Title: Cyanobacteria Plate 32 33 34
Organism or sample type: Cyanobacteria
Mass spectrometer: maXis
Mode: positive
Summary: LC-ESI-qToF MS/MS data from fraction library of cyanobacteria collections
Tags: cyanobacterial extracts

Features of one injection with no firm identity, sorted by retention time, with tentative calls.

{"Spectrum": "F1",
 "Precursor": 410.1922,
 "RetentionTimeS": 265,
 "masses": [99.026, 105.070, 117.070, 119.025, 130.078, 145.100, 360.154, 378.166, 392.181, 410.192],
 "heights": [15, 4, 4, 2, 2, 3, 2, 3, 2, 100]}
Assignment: Neutral losses: H2O to 392.181, CH4O to 378.166. Low-mass fragments fit 117.070 C9H9+, 105.070 C8H9+.

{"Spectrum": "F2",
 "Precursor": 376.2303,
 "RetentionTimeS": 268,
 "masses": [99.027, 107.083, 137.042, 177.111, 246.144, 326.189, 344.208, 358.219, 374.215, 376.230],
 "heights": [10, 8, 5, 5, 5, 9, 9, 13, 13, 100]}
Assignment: Ion formula probably C22H34NO2S+. A better scan would help confirm this.

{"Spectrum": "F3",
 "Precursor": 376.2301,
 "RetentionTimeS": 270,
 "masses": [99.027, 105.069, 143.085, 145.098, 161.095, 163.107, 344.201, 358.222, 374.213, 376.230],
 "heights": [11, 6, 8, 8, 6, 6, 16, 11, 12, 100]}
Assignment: Likely formula C22H33NO2S ([M+H]+, ion C22H34NO2S+). A better scan would help confirm this. Estimated probability 0.74.
Annotated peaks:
- 376.230 C22H34NO2S+ precursor
- 358.222 C22H32NOS+ (H2O lost)
- 143.085 C11H11+
- 105.069 C8H9+
- 99.027 C5H7S+

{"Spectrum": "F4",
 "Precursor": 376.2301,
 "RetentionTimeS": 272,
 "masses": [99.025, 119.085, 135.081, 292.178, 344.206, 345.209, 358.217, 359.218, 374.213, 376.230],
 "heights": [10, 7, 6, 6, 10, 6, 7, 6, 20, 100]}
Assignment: Composition C22H34NO2S+; not identified further. A better scan would help confirm this.

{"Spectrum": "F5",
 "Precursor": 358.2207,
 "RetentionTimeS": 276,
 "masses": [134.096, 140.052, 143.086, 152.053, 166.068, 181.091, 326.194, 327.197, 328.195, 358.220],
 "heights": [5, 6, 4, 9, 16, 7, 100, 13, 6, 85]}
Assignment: Neutral losses: CH4O to 326.194. Ranked ion formulas (unconfirmed): C22H32NOS+ 0.78. The first would be C22H31NOS as [M+H]+. If C22H32NOS+: main product ions: 326.194 C21H28NS+, 166.068 C9H12NS+, 152.053 C8H10NS+, 143.086 C11H11+, 140.052 C7H10NS+, 134.096 C9H12N+.

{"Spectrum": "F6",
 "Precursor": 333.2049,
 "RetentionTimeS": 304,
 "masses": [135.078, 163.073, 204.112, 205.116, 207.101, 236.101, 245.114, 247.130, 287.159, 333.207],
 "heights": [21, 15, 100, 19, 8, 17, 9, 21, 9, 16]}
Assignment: Likely formula C18H30O4 ([M+Na]+, ion C18H30NaO4+). A better scan would help confirm this. Estimated probability 0.72.
Annotated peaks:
- 333.207 C18H30NaO4+ precursor
- 247.130 C13H20NaO3+ (C5H10O lost)
- 245.114 C13H18NaO3+ (C5H12O lost)
- 207.101 C12H15O3+
- 163.073 C8H12NaO2+
- 135.078 C7H12NaO+

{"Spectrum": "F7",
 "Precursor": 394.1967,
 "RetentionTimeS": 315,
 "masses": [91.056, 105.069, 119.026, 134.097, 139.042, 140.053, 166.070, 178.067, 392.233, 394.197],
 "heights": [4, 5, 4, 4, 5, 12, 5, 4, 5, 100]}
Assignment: Low-mass fragments fit 134.097 C9H12N+, 105.069 C8H9+.

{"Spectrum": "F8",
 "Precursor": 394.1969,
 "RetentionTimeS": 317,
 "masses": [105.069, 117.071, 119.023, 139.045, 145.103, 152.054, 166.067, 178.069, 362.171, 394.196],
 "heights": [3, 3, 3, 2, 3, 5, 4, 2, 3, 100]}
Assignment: Neutral losses: CH4O to 362.171. Low-mass fragments fit 117.071 C9H9+.

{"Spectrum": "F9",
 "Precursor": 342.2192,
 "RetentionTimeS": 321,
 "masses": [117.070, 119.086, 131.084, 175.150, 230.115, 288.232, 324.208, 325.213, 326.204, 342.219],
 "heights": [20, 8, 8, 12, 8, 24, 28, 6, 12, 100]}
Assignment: Neutral losses: H2O to 324.208. Low-mass fragments fit 119.086 C9H11+, 117.070 C9H9+.

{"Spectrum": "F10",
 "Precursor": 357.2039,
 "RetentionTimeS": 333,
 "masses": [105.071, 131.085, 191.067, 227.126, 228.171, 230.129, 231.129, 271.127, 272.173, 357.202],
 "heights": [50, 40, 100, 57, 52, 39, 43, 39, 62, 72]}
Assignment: Ion formula probably C20H30NaO4+. Class: Fatty Acyls. Estimated probability 0.66.
Annotated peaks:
- 357.202 C20H30NaO4+ precursor
- 272.173 C16H25NaO2+•
- 230.129 C15H18O2+•
- 191.067 C9H12NaO3+
- 131.085 C10H11+
- 105.071 C8H9+
Ranked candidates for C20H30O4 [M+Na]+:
- Prostaglandin J2, CCCCCC(O)C=CC1C(=O)C=CC1CC=CCCCC(=O)O 6%
- delta-12-PGJ2 (LMFA03010020), CCCCCC(O)CC=C1C(=O)C=CC1CC=CCCCC(=O)O 5%
- none of these 89%

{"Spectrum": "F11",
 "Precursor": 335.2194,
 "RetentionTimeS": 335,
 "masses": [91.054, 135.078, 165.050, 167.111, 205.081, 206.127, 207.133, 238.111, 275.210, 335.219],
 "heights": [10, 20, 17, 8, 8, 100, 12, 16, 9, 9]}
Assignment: Likely formula C18H32O4 ([M+Na]+, ion C18H32NaO4+). Estimated probability 0.73.
Annotated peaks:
- 335.219 C18H32NaO4+ precursor
- 135.078 C7H12NaO+
- 91.054 C7H7+

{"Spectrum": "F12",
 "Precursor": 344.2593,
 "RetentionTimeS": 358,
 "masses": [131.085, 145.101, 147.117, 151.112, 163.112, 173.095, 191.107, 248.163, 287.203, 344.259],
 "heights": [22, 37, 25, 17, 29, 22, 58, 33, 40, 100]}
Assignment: Ion formula probably C22H34NO2+. Estimated probability 0.59.
Annotated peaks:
- 344.259 C22H34NO2+ precursor
- 248.163 C15H22NO2+ (C7H12 lost)
- 191.107 C12H15O2+
- 173.095 C12H13O+
- 163.112 C11H15O+
- 151.112 C10H15O+
- 147.117 C11H15+
- 145.101 C11H13+
- 131.085 C10H11+

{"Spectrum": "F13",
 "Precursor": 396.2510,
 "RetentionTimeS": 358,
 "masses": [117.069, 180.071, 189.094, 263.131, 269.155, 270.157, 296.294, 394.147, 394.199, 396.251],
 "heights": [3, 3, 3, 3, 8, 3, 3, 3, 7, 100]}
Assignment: Composition C23H35NNaO3+; not identified further. Another ion of the same compound would help confirm this.

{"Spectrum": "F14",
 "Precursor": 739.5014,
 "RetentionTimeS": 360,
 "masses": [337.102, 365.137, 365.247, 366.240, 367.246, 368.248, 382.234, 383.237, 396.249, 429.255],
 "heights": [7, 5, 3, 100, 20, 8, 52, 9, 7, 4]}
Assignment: Ranked ion formulas (unconfirmed): C41H71O11+ 0.18.

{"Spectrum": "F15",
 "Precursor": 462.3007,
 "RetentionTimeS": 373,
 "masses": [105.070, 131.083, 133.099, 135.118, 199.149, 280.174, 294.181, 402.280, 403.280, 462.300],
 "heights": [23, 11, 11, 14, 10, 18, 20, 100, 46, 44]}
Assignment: Neutral losses: C2H4O2 to 402.280. Low-mass fragments fit 135.118 C10H15+, 105.070 C8H9+.

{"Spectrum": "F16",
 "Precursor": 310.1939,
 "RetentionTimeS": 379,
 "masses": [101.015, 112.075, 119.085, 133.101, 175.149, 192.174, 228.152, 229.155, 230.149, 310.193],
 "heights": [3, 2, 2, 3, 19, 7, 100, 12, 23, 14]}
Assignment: [M+H]+ of C18H28ClNO; probably Janthielamide, CC(C)=CC(=O)NCCC(C)C=CCC(C)C=CC=CCl or a near isomer. Estimated probability 0.79.
Annotated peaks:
- 310.193 C18H29ClNO+ precursor
- 228.152 C13H23ClN+ (C5H6O lost)
- 192.174 C13H22N+
- 175.149 C13H19+
Ranked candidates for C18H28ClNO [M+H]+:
- Janthielamide, CC(C)=CC(=O)NCCC(C)C=CCC(C)C=CC=CCl 79%
- none of these 21%

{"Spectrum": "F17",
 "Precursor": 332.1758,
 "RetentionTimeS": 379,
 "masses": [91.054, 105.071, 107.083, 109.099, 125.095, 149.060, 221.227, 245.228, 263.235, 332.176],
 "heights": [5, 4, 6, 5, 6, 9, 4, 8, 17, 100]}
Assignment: Composition C18H28ClNNaO+; not identified further. Another ion of the same compound would help confirm this.

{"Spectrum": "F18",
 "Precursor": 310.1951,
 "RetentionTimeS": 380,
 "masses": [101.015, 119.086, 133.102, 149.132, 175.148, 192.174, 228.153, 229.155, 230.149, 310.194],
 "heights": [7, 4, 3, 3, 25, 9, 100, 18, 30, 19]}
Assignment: Composition C18H29ClNO+; not identified further.

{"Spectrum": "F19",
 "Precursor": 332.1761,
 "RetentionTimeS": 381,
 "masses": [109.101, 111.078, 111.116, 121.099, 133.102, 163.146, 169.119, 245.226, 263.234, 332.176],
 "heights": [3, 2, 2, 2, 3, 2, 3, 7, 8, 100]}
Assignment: Composition C18H28ClNNaO+; not identified further. Another ion of the same compound would help confirm this.

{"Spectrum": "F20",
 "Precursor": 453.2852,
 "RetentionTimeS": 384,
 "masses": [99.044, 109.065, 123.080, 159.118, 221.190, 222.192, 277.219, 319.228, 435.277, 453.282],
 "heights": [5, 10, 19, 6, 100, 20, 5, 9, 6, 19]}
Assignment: Ion formula probably C25H41O7+. A better scan would help confirm this. Estimated probability 0.76.
Annotated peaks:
- 453.282 C25H41O7+ precursor
- 319.228 C20H31O3+
- 221.190 C15H25O+
- 123.080 C8H11O+
- 109.065 C7H9O+
- 99.044 C5H7O2+

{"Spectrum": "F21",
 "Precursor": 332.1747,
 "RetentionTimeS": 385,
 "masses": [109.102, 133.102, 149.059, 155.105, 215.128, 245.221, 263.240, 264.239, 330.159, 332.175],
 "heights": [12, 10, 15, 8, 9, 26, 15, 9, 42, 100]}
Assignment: Composition C18H28ClNNaO+; not identified further. Another ion of the same compound would help confirm this.

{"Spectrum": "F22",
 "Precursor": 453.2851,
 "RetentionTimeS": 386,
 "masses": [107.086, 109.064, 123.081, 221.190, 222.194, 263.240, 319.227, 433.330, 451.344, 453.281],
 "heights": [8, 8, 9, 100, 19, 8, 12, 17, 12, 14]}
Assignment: Ion formula probably C25H41O7+. Estimated probability 0.78.
Annotated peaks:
- 453.281 C25H41O7+ precursor
- 319.227 C20H31O3+
- 221.190 C15H25O+
- 123.081 C8H11O+
- 109.064 C7H9O+
- 107.086 C8H11+

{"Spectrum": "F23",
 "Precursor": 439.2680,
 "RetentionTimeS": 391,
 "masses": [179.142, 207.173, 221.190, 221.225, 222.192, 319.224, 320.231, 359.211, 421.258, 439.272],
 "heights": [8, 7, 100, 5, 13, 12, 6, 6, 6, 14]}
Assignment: Ion formula probably C24H39O7+. Estimated probability 0.64.
Annotated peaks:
- 439.272 C24H39O7+ precursor
- 421.258 C24H37O6+ (H2O lost)
- 319.224 C20H31O3+
- 221.225 C16H29+
- 221.190 C15H25O+
- 207.173 C14H23O+

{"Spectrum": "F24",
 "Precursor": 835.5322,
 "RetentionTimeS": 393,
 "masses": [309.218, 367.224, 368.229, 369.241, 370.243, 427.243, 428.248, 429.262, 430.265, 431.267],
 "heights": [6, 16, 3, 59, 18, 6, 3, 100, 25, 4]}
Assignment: Ion formula probably C48H76NaO10+. Estimated probability 0.81.
Annotated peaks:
- 309.218 C20H30NaO+

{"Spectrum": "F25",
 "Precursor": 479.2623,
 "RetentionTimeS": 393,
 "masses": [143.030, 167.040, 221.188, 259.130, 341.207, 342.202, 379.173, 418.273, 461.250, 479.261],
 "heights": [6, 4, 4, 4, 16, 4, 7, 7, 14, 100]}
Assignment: Likely formula C24H40O8 ([M+Na]+, ion C24H40NaO8+). Estimated probability 0.85.
Annotated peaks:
- 479.261 C24H40NaO8+ precursor
- 461.250 C24H38NaO7+ (H2O lost)
- 379.173 C18H28NaO7+
- 341.207 C20H30NaO3+
- 259.130 C14H20NaO3+
- 221.188 C13H26NaO+

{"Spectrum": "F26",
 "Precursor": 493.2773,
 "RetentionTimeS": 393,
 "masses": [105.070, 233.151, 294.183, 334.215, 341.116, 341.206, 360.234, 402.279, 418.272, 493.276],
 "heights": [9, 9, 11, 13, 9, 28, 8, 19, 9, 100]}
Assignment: Ion formula probably C25H42NaO8+. Estimated probability 0.66.
Annotated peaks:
- 493.276 C25H42NaO8+ precursor
- 418.272 C25H38O5+•
- 402.279 C25H38O4+•
- 334.215 C20H30O4+•
- 294.183 C17H26O4+•
- 233.151 C13H22NaO2+
- 105.070 C8H9+

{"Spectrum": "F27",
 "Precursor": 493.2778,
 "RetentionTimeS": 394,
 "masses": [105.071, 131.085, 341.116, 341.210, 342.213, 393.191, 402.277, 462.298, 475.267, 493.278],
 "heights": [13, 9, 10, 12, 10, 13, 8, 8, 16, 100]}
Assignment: Ion formula probably C25H42NaO8+. Estimated probability 0.53.
Annotated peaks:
- 493.278 C25H42NaO8+ precursor
- 475.267 C25H40NaO7+ (H2O lost)
- 402.277 C25H38O4+•
- 131.085 C10H11+
- 105.071 C8H9+

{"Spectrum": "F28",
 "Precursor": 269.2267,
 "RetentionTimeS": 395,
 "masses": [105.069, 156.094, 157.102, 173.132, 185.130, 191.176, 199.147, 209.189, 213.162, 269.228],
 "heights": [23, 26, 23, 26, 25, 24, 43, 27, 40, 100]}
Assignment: Composition C20H29+; not identified further. A better scan would help confirm this.

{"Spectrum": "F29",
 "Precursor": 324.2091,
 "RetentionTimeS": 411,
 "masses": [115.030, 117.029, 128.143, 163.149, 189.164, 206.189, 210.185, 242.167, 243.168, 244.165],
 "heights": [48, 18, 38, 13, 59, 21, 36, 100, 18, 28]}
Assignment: Low-mass fragments fit 163.149 C12H19+, 128.143 C8H18N+. Ranked ion formulas (unconfirmed): C19H31ClNO+ 0.16.

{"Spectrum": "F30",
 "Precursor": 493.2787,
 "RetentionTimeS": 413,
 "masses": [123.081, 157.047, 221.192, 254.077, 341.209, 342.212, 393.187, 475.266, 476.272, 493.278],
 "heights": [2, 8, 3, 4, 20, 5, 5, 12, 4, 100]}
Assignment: Likely formula C25H42O8 ([M+Na]+, ion C25H42NaO8+). Estimated probability 0.82.
Annotated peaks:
- 493.278 C25H42NaO8+ precursor
- 475.266 C25H40NaO7+ (H2O lost)
- 393.187 C19H30NaO7+
- 157.047 C5H10NaO4+
- 123.081 C8H11O+
Ranked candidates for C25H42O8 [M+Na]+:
- CCCCCC(O)C=CC1C(=O)CC(O)C1CCCCCCC(=O)OC(CO)COC(C)=O 16%
- CCCCCC(O)C=CC1C(=O)CC(O)C1CCCCCCC(=O)OCC(CO)OC(C)=O 13%
- CCCCCC(O)C=CC1C(=O)CC(O)C1CCCCCCC(=O)OCC(O)COC(C)=O 10%
- none of these 61%

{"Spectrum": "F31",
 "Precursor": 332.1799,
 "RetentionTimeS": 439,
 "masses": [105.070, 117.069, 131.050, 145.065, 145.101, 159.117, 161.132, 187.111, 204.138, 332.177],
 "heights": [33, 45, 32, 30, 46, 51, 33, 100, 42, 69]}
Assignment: Low-mass fragments fit 161.132 C12H17+, 159.117 C12H15+, 145.101 C11H13+, 117.069 C9H9+, 105.070 C8H9+. Ranked ion formulas (unconfirmed): C18H26N3OS+ 0.25.

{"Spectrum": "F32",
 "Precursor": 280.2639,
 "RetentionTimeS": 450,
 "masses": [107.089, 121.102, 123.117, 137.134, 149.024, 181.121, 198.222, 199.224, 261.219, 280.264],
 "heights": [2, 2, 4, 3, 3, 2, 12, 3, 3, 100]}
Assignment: Ion formula probably C18H34NO+.

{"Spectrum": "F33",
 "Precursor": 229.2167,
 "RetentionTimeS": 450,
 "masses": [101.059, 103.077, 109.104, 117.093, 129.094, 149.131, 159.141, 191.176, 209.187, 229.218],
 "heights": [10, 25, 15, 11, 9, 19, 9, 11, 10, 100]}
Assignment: Likely formula C14H28O2 ([M+H]+, ion C14H29O2+).

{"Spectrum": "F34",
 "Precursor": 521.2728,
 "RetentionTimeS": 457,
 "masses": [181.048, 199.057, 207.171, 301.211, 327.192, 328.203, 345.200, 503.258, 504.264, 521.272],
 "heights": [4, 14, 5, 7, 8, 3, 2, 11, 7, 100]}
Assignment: Ion formula probably C26H42NaO9+. Estimated probability 0.74.
Annotated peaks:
- 521.272 C26H42NaO9+ precursor
- 503.258 C26H40NaO8+ (H2O lost)
- 327.192 C19H28NaO3+
- 207.171 C12H24NaO+
- 199.057 C7H12NaO5+
